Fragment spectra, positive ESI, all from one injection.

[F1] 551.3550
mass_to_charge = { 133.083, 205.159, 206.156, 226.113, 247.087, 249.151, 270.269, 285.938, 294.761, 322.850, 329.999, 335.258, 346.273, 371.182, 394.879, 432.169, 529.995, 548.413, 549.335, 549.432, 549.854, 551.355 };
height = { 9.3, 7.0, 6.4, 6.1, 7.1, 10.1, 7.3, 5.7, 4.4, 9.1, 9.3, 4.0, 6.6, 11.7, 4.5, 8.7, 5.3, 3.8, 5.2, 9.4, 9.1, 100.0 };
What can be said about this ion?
Ion formula probably C29H52NaO8+. Another ion of the same compound would help confirm this. Elutes at 6.4 min.

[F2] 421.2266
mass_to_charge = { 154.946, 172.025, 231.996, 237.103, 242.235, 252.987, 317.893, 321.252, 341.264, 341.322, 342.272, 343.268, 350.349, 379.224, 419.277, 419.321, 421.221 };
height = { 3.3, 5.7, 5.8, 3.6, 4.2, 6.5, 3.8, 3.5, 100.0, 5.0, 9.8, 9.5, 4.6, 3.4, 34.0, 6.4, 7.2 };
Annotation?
Ion formula probably C18H38NaO7S+. Another ion of the same compound would help confirm this. Elutes at 6.5 min.
Peak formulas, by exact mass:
m/z 341.264 C18H38NaO4+ loss of SO3
m/z 421.221 C18H38NaO7S+ precursor

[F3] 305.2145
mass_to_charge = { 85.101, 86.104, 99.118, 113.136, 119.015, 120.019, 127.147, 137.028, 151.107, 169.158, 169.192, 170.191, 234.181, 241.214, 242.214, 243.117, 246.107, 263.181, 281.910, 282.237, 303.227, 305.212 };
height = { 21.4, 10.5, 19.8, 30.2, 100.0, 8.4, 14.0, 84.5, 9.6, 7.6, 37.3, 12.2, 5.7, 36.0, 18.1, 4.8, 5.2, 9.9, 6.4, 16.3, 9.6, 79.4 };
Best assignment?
Likely formula C16H32O3S ([M+H]+, ion C16H33O3S+). This scan alone may not settle the call. Elutes at 6.5 min.
Peak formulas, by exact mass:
m/z 85.101 C6H13+
m/z 99.118 C7H15+
m/z 119.015 C4H7O2S+
m/z 137.028 C4H9O3S+
m/z 169.158 C11H21O+
m/z 241.214 C15H29O2+ loss of CH4OS
m/z 305.212 C16H33O3S+ precursor

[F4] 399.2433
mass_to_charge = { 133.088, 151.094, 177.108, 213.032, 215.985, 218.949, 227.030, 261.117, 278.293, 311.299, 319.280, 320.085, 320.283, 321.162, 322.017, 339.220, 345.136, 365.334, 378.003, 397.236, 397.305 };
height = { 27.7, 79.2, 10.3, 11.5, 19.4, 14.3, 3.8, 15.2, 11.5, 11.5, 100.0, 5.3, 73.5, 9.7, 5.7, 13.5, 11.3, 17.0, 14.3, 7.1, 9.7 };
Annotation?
Ion formula probably C18H39O7S+. This scan alone may not settle the call. Much of the strong signal is not assigned to this ion. Elutes at 6.5 min.

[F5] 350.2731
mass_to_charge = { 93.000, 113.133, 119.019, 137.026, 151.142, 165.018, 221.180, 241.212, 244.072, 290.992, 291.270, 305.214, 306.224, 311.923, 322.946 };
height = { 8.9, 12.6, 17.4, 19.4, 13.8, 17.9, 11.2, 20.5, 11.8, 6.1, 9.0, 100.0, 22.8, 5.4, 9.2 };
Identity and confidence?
Tentative formulas, best first: C18H40NO3S+ (43% of fragment height). Precursor loses C2H7N to 305.214. Low-mass fragments fit 113.133 C8H17+. Elutes at 6.4 min.

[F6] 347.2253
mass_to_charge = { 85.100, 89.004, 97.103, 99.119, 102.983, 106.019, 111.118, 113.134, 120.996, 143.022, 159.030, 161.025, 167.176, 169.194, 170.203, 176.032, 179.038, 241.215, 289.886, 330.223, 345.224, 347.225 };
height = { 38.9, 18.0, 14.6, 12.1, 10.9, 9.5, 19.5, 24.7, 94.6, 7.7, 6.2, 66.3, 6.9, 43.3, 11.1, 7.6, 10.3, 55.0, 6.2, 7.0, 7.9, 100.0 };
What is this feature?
Ion formula probably C18H35O4S+. Elutes at 6.5 min.
Peak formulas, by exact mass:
m/z 85.100 C6H13+
m/z 120.996 C3H5O3S+
m/z 161.025 C6H9O3S+
m/z 169.194 C12H25+
m/z 179.038 C6H11O4S+
m/z 241.215 C15H29O2+
m/z 347.225 C18H35O4S+ precursor
Candidates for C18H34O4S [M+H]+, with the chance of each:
3-[3-(10-methylundecoxy)-3-oxopropyl]sulfanylpropanoic acid, CC(C)CCCCCCCCCOC(=O)CCSCCC(=O)O, p=0.11
CCC(CC)COC(=O)CCSCCC(=O)OCC(CC)CC, p=0.10
3-(3-dodecan-3-yloxy-3-oxopropyl)sulfanylpropanoic acid, CCCCCCCCCC(CC)OC(=O)CCSCCC(=O)O, p=0.07
3-(3-dodecoxy-3-oxopropyl)sulfanylpropanoic acid, CCCCCCCCCCCCOC(=O)CCSCCC(=O)O, p=0.05
none of these, p=0.67

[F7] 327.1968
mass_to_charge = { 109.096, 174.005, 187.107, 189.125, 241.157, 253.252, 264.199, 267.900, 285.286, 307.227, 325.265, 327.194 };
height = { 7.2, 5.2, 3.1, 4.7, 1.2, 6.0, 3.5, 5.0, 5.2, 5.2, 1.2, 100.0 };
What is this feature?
Ion formula probably C21H27O3+. This scan alone may not settle the call. Elutes at 6.5 min.

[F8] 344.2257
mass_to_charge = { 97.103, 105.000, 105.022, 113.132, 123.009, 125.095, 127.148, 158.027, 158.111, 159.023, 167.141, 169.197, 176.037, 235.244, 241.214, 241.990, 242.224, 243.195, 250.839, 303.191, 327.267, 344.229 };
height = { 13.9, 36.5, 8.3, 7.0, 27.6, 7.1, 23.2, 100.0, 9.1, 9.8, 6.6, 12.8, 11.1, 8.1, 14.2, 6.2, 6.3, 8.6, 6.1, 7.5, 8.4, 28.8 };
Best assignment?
Ion formula probably C18H34NO3S+. Elutes at 6.5 min.
Peak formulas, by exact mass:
m/z 105.000 C3H5O2S+
m/z 113.132 C8H17+
m/z 127.148 C9H19+
m/z 158.027 C6H8NO2S+
m/z 176.037 C6H10NO3S+
m/z 243.195 C14H27O3+
m/z 344.229 C18H34NO3S+ precursor

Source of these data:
Organism: Homo sapiens
Instrument: maXis
Preparation in this study: Saliva extracted with methanol-water (4:1); reverse-phase C18 LC-MS/MS, positive electrospray ionisation, maXis QTOF; features processed with MZmine2 and GNPS.
This injection: dentition stage: Mixed; material: saliva; extract: methanol-water (4:1); method: C18 reverse phase, ESI positive, maXis; clinical group: healthy, caries free
Data set: Children Saliva
